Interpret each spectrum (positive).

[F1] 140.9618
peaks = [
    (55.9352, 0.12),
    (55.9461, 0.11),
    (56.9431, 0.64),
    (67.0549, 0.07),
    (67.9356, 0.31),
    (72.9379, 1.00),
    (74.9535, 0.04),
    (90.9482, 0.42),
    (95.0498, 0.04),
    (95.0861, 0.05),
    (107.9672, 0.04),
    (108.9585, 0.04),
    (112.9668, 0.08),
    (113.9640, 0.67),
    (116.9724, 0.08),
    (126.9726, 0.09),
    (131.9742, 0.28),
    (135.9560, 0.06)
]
Reads as inorganic or metal-containing ion. It comes off at 0.0 min.

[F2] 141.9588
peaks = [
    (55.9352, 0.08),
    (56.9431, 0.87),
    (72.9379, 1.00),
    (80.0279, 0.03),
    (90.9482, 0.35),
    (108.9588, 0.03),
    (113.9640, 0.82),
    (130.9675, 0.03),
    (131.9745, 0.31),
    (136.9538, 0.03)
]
Reads as inorganic or metal-containing ion. It comes off at 0.0 min.

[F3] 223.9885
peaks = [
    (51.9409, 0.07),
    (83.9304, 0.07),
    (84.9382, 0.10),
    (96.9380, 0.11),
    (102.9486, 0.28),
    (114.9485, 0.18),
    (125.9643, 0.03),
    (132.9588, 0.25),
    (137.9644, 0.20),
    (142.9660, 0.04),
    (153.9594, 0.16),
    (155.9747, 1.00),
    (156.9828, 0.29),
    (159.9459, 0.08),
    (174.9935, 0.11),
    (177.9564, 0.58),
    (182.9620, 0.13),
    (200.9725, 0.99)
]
Reads as inorganic or metal-containing ion. It comes off at 0.1 min.

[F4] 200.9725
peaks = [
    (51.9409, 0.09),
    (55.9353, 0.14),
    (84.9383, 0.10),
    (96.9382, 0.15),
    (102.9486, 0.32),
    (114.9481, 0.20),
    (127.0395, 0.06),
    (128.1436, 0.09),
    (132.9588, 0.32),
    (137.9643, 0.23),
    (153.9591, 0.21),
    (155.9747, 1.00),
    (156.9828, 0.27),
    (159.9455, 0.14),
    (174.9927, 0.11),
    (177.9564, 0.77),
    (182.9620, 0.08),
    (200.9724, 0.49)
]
Reads as inorganic or metal-containing ion. It comes off at 0.1 min.

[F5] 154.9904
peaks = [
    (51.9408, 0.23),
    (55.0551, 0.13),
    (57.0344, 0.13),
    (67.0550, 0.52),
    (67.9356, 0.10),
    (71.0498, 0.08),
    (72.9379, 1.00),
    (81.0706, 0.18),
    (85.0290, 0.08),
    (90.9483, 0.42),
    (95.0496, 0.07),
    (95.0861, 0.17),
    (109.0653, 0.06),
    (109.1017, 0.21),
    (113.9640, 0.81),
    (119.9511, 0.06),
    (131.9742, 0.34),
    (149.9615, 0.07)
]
Probably not a sample metabolite as such: iron adduct ion, FeC4H7N2O+. It comes off at 0.1 min.

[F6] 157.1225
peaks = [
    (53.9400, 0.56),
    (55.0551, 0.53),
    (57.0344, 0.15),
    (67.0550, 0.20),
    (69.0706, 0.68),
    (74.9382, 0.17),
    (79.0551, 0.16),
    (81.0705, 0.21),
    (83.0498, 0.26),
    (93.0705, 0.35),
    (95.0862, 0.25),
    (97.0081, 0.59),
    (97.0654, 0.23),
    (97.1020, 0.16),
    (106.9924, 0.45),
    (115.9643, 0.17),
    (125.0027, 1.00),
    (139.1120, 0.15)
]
Likely formula C9H16O2 ([M+H]+, ion C9H17O2+). It comes off at 0.1 min.
Assigned peaks: 55.0551 C4H7+; 57.0344 C3H5O+; 67.0550 C5H7+ loss of C4H10O2; 69.0706 C5H9+ loss of C4H8O2; 79.0551 C6H7+ loss of C3H10O2; 81.0705 C6H9+ loss of C3H8O2; 83.0498 C5H7O+ loss of C4H10O; 93.0705 C7H9+ loss of C2H8O2; 95.0862 C7H11+ loss of C2H6O2; 97.0654 C6H9O+ loss of C3H8O; 97.1020 C7H13+ loss of C2H4O2; 139.1120 C9H15O+ loss of H2O

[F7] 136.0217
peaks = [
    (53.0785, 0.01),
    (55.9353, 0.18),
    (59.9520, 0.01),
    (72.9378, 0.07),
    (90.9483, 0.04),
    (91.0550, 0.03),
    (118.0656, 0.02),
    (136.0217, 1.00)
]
Reads as inorganic or metal-containing ion. It comes off at 0.1 min.

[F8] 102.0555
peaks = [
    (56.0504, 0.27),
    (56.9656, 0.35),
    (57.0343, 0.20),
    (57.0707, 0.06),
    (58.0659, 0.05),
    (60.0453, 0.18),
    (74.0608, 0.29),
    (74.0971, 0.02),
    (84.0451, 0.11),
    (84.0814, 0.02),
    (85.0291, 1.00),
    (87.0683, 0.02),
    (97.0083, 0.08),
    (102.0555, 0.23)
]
Likely formula C4H7NO2 ([M+H]+, ion C4H8NO2+). It comes off at 0.1 min.
Assigned peaks: 56.0504 C3H6N+ loss of CH2O2; 57.0343 C3H5O+ loss of CH3NO; 58.0659 C3H8N+ loss of CO2; 60.0453 C2H6NO+ loss of C2H2O; 74.0608 C3H8NO+ loss of CO; 84.0451 C4H6NO+ loss of H2O; 85.0291 C4H5O2+ loss of NH3; 102.0555 precursor
Ranked candidates for C4H7NO2 [M+H]+: Acetoacetamide, CC(=O)CC(N)=O (27%); other (73%)

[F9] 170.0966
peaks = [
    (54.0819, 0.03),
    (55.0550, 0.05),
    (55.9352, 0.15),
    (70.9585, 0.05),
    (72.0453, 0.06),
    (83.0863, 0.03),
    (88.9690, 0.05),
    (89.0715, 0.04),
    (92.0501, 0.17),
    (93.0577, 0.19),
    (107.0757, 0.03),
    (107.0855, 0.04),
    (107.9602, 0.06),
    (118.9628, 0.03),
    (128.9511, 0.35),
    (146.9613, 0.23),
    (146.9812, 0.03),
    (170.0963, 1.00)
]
Ion formula probably C12H12N+. It comes off at 0.1 min.

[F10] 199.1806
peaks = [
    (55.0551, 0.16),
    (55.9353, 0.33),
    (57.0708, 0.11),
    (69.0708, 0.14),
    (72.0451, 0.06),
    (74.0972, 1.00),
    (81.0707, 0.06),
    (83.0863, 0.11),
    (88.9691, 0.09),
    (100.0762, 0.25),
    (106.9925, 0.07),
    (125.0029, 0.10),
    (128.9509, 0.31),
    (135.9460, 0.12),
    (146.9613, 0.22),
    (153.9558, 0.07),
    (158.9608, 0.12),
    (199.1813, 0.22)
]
Ion formula probably C11H23N2O+. It comes off at 0.1 min.
Assigned peaks: 55.0551 C4H7+; 57.0708 C4H9+; 69.0708 C5H9+; 72.0451 C3H6NO+; 74.0972 C4H12N+; 81.0707 C6H9+; 83.0863 C6H11+; 100.0762 C5H10NO+ loss of C6H13N; 199.1813 precursor
Ranked candidates for C11H22N2O [M+H]+: 3-cyclohexyl-1,1-diethylurea, CCN(CC)C(=O)NC1CCCCC1 (35%); other (65%)

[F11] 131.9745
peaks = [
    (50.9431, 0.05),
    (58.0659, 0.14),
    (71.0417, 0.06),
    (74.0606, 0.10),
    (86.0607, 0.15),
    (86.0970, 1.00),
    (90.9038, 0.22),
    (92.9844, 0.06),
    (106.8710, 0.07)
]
No annotation. It comes off at 0.2 min.

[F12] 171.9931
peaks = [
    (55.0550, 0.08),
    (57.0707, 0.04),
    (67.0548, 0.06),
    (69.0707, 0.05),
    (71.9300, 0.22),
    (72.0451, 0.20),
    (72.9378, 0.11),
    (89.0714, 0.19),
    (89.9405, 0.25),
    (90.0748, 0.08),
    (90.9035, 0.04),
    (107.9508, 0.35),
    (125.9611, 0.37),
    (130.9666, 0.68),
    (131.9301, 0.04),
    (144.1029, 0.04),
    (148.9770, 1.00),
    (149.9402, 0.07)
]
Reads as inorganic or metal-containing ion. It comes off at 0.2 min.

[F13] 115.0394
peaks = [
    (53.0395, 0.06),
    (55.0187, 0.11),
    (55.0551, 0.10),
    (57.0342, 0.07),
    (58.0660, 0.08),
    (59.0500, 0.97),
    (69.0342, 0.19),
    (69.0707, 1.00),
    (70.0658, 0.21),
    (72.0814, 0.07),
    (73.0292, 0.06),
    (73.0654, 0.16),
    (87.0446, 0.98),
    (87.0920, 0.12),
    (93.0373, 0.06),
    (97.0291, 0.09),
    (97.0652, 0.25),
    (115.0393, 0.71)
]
Mass differences fit CO to 87.0446, CH2O2 to 69.0342, C2H4O2 to 55.0187. Small ions: 97.0291 C5H5O2+, 87.0446 C4H7O2+, 73.0292 C3H5O2+, 69.0342 C4H5O+, 59.0500 C3H7O+, 57.0342 C3H5O+, 55.0551 C4H7+, 55.0187 C3H3O+. It comes off at 0.2 min.

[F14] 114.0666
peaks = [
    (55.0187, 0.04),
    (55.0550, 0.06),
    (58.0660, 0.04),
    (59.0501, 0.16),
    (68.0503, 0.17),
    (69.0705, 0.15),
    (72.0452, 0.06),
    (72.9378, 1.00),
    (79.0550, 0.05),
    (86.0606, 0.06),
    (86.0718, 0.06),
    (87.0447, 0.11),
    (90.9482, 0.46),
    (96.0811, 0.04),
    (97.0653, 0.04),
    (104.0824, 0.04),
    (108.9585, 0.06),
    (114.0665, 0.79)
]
Ion formula probably C4H8N3O+. It comes off at 0.2 min.

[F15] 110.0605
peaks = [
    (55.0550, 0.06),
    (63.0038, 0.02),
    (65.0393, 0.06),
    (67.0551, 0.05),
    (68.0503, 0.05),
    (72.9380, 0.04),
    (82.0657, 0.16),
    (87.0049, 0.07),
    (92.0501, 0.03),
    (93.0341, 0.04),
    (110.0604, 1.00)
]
Ion formula probably C6H8NO+. It comes off at 0.2 min.
Assigned peaks: 55.0550 C4H7+ loss of C2HNO; 65.0393 C5H5+ loss of CH3NO; 67.0551 C5H7+ loss of HNCO; 68.0503 C4H6N+ loss of C2H2O; 82.0657 C5H8N+ loss of CO; 92.0501 C6H6N+ loss of H2O; 93.0341 C6H5O+ loss of NH3; 110.0604 precursor
Ranked candidates for C6H7NO [M+H]+: 6-methyl-2-azabicyclo[2.2.0]hex-5-en-3-one, CC1=CC2C(=O)NC12 (11%); 1-azacyclohept-3-yn-2-one, O=C1C#CCCCN1 (6%); Vince lactam, O=C1NC2C=CC1C2 (5%); 3-Aminophenol, Nc1cccc(O)c1 (5%); other (73%)

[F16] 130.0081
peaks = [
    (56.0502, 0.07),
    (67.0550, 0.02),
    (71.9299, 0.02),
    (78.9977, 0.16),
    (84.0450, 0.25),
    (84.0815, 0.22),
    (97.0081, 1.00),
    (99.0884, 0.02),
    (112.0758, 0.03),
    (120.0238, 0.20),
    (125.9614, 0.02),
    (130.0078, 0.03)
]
Probably not a sample metabolite as such: aluminium adduct ion, AlC3H5NO3+. It comes off at 0.2 min.

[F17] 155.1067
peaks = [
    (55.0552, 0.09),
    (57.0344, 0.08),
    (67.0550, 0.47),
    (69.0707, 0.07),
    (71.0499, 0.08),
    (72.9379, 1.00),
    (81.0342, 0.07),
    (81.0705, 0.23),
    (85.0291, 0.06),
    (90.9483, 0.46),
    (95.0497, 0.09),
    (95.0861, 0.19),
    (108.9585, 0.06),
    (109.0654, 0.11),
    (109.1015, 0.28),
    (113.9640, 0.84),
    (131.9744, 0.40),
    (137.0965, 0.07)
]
Likely formula C9H14O2 ([M+H]+, ion C9H15O2+). Much of the strong signal is not assigned to this ion. It comes off at 0.2 min.

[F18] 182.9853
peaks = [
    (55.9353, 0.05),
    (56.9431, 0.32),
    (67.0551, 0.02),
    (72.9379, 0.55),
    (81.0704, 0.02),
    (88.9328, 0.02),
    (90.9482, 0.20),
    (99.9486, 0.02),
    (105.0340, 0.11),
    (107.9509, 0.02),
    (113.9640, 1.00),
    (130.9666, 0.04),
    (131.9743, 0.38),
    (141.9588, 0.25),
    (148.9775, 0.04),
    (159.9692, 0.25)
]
Reads as inorganic or metal-containing ion. It comes off at 0.2 min.

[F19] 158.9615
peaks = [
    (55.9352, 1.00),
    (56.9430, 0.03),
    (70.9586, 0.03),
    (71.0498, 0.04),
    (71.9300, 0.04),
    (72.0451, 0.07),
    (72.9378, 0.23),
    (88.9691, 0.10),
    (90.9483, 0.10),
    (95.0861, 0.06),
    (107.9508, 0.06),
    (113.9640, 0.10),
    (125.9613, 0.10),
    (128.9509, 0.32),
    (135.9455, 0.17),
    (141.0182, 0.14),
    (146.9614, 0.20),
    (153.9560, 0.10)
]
Reads as inorganic or metal-containing ion. It comes off at 0.3 min.

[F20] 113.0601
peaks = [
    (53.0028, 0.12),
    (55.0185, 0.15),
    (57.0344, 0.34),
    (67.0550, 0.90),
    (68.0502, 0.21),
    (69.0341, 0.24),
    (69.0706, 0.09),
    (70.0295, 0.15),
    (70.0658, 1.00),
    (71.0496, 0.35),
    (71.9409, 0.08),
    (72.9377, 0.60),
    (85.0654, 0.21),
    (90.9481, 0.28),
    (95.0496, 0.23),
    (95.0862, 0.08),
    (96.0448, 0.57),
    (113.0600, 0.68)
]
Mass differences fit H2O to 95.0496, CO to 85.0654, C2H2O to 71.0496, CH2O2 to 67.0550. Small ions: 95.0496 C6H7O+, 85.0654 C5H9O+, 71.0496 C4H7O+, 70.0295 C3H4NO+, 69.0706 C5H9+, 69.0341 C4H5O+, 68.0502 C4H6N+, 67.0550 C5H7+, 57.0344 C3H5O+, 55.0185 C3H3O+. It comes off at 0.3 min.

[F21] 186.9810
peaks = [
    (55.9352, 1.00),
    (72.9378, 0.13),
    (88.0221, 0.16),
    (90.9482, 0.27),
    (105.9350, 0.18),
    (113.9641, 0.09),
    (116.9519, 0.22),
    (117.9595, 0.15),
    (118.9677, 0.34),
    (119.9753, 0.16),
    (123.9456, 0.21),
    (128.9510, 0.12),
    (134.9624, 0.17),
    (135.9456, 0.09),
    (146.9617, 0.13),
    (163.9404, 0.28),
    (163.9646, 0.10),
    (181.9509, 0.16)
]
Reads as inorganic or metal-containing ion. It comes off at 0.3 min.

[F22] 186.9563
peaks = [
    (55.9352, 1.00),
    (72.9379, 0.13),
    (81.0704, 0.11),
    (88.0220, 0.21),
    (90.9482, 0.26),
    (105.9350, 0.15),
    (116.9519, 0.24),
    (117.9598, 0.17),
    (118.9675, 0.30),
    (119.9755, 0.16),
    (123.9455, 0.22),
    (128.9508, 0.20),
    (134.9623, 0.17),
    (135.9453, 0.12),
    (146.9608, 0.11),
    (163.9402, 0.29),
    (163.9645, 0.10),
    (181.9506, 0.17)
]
Reads as inorganic or metal-containing ion. It comes off at 0.3 min.

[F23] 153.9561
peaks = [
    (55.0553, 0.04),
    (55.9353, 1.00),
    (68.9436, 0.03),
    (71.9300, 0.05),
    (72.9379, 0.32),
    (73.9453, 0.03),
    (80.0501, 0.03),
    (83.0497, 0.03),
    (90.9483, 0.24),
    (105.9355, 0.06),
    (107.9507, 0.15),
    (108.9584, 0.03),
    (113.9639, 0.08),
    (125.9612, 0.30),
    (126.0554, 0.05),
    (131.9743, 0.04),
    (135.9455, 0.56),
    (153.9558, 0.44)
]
Reads as inorganic or metal-containing ion. It comes off at 0.3 min.

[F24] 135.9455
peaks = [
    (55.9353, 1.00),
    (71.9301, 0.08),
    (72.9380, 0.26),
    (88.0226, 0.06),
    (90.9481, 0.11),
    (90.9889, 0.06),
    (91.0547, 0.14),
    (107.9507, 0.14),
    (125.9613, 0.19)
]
Reads as inorganic or metal-containing ion. It comes off at 0.3 min.

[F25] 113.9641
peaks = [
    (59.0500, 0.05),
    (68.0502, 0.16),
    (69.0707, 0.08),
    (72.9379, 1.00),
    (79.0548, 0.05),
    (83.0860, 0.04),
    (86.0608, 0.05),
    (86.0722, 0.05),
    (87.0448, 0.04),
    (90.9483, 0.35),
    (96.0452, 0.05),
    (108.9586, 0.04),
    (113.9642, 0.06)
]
Probably not a sample metabolite as such: iron adduct ion, FeC2H4NO+. It comes off at 0.4 min.

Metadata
Organism or sample type: Mus musculus
Mass spectrometer: Q Exactive
Preparation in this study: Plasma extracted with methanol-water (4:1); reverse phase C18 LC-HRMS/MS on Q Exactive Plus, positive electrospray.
Sample: strain: C57Bl/6j; extract: methanol-water (4:1); material: blood plasma; treatment: antibiotics; method: C18 positive, Q Exactive Plus; health: healthy
Study: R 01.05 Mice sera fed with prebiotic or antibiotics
